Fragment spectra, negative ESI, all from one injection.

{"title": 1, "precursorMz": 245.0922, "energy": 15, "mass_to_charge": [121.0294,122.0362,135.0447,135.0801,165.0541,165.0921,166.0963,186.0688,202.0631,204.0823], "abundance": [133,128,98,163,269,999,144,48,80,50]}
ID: Tentative composition C13H13N2O3-. A better scan would help confirm this. Elutes at 3.4 min.

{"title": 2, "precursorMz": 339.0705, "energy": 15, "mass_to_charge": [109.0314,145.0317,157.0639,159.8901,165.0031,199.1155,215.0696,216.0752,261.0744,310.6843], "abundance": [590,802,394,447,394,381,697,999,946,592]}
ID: Tentative composition C15H15O9-. A better scan would help confirm this. Much of the strong signal is not assigned to this ion. Elutes at 3.4 min.

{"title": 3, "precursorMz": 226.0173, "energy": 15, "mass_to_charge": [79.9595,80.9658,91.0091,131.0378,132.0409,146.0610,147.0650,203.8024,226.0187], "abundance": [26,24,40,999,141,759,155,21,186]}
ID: Ion C9H8NO4S-, likely [M-H]- of C9H9NO4S; structure open. Elutes at 3.6 min.
Peak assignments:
226.0187 C9H8NO4S- precursor
146.0610 C9H8NO-
Possible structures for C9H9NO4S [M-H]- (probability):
8% Cn1ccc2cc(OS(=O)(=O)O)ccc21 (in silico)
4% Cn1cc(OS(=O)(=O)O)c2ccccc21 (in silico)
88% other

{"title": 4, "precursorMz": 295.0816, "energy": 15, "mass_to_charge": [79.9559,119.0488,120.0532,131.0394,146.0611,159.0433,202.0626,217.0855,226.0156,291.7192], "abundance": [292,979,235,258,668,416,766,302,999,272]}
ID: Tentative composition C14H15O7-. Much of the strong signal is not assigned to this ion. Elutes at 3.6 min.

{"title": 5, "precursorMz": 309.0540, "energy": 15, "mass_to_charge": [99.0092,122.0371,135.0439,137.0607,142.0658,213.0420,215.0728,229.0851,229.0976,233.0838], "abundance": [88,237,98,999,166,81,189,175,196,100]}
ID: Ranked ion formulas (unconfirmed): C13H13N2O5S-, score 0.54. If right, neutral C13H14N2O5S, [M-H]-. Under C13H13N2O5S-: assigned ions: 233.0838 C13H13O4-, 229.0976 C13H13N2O2-, 215.0728 C13H11O3-, 142.0658 C10H8N-, 137.0607 C8H9O2-, 135.0439 C8H7O2-, 99.0092 C4H3O3-. Losses from the precursor: SO3 to 229.0976. Elutes at 3.7 min.

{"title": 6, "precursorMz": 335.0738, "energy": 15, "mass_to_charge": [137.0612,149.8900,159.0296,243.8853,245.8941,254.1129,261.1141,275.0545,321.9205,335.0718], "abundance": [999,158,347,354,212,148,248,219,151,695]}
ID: Tentative composition C14H16NaO8-. This ion alone may not settle the call. Elutes at 3.7 min.
Peak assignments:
335.0718 C14H16NaO8- precursor
275.0545 C12H12NaO6-
159.0296 C6H7O5-
137.0612 C8H9O2-

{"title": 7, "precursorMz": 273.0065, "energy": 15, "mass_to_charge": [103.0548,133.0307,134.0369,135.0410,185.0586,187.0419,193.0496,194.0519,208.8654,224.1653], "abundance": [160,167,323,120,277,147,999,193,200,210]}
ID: Ion C10H9O7S-, likely [M-H]- of C10H10O7S; structure open. A better scan would help confirm this. Elutes at 3.7 min.
Peak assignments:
193.0496 C10H9O4-
133.0307 C8H5O2-
103.0548 C8H7-
Possible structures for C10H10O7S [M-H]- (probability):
5% ferulic acid 4-sulfate, COc1cc(C=CC(=O)O)ccc1OS(=O)(=O)O
5% methyl 3-(4-hydroxy-3-sulfooxyphenyl)prop-2-enoate, COC(=O)C=Cc1ccc(O)c(OS(=O)(=O)O)c1
90% other

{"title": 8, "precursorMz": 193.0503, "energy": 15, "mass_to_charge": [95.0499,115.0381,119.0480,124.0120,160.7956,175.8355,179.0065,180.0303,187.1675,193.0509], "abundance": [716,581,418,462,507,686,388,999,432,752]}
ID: Tentative composition C10H9O4-. A better scan would help confirm this. Much of the strong signal is not assigned to this ion. Elutes at 3.8 min.

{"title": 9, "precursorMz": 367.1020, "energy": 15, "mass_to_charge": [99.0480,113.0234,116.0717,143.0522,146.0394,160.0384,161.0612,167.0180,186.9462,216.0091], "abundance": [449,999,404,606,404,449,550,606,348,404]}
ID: No annotation. Elutes at 3.8 min.

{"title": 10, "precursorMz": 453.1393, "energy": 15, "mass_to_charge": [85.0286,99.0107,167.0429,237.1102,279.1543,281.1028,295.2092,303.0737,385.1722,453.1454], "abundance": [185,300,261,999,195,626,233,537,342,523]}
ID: Unassigned. Elutes at 3.9 min.

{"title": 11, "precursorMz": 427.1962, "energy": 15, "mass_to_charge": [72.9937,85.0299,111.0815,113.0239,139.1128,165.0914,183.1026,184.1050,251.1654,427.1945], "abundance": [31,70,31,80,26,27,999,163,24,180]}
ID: Tentative composition C21H31O9-. This ion alone may not settle the call. The spectrum may be mixed. Elutes at 3.9 min.
Peak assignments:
427.1945 C21H31O9- precursor
183.1026 C10H15O3-
113.0239 C5H5O3-
85.0299 C4H5O2-

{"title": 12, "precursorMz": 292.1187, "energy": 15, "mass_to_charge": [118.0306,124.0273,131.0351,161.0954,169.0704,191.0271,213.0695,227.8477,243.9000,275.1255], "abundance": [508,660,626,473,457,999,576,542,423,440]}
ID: Tentative composition C15H18NO5-. A better scan would help confirm this. Much of the strong signal is not assigned to this ion. Elutes at 3.9 min.

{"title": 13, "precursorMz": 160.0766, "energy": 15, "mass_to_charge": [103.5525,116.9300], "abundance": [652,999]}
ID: Tentative composition C10H10NO-. A better scan would help confirm this. Much of the strong signal is not assigned to this ion. Elutes at 4.0 min.

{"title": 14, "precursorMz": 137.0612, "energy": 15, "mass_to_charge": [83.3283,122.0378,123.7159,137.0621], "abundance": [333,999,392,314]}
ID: The ion is C8H9O2-. Possibly formed in the source. Elutes at 4.0 min.

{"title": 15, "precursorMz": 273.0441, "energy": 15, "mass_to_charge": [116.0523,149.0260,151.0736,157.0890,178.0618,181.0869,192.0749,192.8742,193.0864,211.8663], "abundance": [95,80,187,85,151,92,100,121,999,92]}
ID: Tentative composition C11H13O6S-. Elutes at 4.1 min.
Peak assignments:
193.0864 C11H13O3-
181.0869 C10H13O3-
149.0260 C8H5O3-

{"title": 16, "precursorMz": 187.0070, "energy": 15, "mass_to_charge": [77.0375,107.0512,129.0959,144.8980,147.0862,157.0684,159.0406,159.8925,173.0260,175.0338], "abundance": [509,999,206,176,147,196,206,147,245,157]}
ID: Tentative composition C7H7O4S-. Much of the strong signal is not assigned to this ion. The spectrum may be mixed. Elutes at 4.1 min.

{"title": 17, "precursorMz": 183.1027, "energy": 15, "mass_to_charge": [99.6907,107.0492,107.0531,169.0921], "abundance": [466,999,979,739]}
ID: The ion is C10H15O3-. Much of the strong signal is not assigned to this ion. Elutes at 4.2 min.

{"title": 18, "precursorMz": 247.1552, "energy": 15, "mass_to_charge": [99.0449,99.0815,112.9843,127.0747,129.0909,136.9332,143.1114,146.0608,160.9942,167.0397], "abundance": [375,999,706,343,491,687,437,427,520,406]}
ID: Tentative composition C12H23O5-. Much of the strong signal is not assigned to this ion. Elutes at 4.2 min.

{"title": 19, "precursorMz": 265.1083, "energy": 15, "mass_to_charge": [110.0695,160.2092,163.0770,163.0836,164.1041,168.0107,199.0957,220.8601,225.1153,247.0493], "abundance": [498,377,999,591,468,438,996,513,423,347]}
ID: The ion is C14H17O5-. A better scan would help confirm this. Much of the strong signal is not assigned to this ion. The spectrum may be mixed. Elutes at 4.2 min.

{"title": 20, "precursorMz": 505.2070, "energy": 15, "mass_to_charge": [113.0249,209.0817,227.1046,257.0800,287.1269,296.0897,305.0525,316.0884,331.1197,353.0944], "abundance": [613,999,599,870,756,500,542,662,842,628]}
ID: Ranked ion formulas (unconfirmed): C21H33N2O12-, score 0.12. Elutes at 4.2 min.

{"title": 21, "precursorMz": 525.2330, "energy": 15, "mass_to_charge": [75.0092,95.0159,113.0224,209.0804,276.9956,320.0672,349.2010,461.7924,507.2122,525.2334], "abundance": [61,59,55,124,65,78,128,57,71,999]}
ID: Losses from the precursor: C6H8O6 to 349.2010. Elutes at 4.3 min.

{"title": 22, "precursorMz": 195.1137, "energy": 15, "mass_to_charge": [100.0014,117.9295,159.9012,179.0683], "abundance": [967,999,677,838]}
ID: Tentative composition C10H15N2O2-. A better scan would help confirm this. Much of the strong signal is not assigned to this ion. Elutes at 4.3 min.

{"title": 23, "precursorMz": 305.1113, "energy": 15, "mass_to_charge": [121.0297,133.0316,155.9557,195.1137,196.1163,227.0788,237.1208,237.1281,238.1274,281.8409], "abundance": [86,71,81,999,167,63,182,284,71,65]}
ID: Tentative composition C13H18N2NaO5-. This ion alone may not settle the call. Elutes at 4.3 min.
Peak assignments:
227.0788 C11H12N2NaO2-
195.1137 C10H15N2O2-
121.0297 C7H5O2-

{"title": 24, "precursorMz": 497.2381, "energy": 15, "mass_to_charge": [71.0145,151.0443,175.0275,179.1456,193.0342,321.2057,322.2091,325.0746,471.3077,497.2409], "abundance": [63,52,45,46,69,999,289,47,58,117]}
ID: Losses from the precursor: C6H8O6 to 321.2057. Elutes at 4.4 min.

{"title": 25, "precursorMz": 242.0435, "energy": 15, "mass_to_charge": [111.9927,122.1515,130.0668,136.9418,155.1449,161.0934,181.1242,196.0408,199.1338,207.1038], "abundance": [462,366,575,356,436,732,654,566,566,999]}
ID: Tentative composition C11H9NNaO4-. This ion alone may not settle the call. Much of the strong signal is not assigned to this ion. Elutes at 4.4 min.

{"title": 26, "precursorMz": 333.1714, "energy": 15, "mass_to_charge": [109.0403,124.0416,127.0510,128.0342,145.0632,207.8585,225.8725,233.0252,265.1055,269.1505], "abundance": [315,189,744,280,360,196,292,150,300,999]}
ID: Unassigned. Elutes at 4.5 min.

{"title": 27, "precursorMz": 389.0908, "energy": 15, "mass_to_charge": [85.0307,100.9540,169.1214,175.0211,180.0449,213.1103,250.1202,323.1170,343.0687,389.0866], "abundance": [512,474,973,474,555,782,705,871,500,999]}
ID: Unknown. Elutes at 4.5 min.

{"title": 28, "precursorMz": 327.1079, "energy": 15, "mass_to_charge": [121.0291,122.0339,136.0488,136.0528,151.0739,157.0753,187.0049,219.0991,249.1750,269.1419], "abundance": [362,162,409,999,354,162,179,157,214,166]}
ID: Tentative composition C15H19O8-. A better scan would help confirm this. Much of the strong signal is not assigned to this ion. Elutes at 4.7 min.

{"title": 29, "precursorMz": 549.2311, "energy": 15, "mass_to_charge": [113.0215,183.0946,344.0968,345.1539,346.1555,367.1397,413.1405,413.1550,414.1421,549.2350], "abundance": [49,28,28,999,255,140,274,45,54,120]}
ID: No annotation. The spectrum may be mixed. Elutes at 4.8 min.

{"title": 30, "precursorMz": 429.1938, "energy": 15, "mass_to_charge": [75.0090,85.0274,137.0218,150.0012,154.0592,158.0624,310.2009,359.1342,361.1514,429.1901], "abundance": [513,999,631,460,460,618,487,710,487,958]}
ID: Not annotated. The spectrum may be mixed. Elutes at 4.9 min.

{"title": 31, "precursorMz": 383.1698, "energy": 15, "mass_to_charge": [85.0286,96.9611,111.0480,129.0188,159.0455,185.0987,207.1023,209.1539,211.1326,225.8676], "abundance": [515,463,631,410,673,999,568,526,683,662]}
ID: Tentative composition C19H27O8-. A better scan would help confirm this. Elutes at 5.0 min.
Peak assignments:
211.1326 C12H19O3-
209.1539 C13H21O2-
207.1023 C12H15O3-
185.0987 C13H13O-
159.0455 C10H7O2-
129.0188 C5H5O4-
85.0286 C4H5O2-

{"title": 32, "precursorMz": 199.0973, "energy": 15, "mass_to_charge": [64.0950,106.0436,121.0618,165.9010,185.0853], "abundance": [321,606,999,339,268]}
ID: Tentative composition C10H15O4-. Much of the strong signal is not assigned to this ion. Elutes at 5.0 min.

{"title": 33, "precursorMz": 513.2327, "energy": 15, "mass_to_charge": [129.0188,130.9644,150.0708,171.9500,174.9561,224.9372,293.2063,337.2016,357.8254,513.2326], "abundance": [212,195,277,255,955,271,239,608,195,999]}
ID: Losses from the precursor: C6H8O6 to 337.2016. Elutes at 5.1 min.

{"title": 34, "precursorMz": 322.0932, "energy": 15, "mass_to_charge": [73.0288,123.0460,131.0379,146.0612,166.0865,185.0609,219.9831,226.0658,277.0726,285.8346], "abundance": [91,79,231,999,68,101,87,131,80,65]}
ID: Tentative composition C15H16NO7-. Elutes at 5.2 min.
Peak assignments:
277.0726 C14H13O6-
185.0609 C12H9O2-
166.0865 C9H12NO2-
146.0612 C9H8NO-
123.0460 C7H7O2-
73.0288 C3H5O2-

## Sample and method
Instrument: Waters SYNAPT G2-S
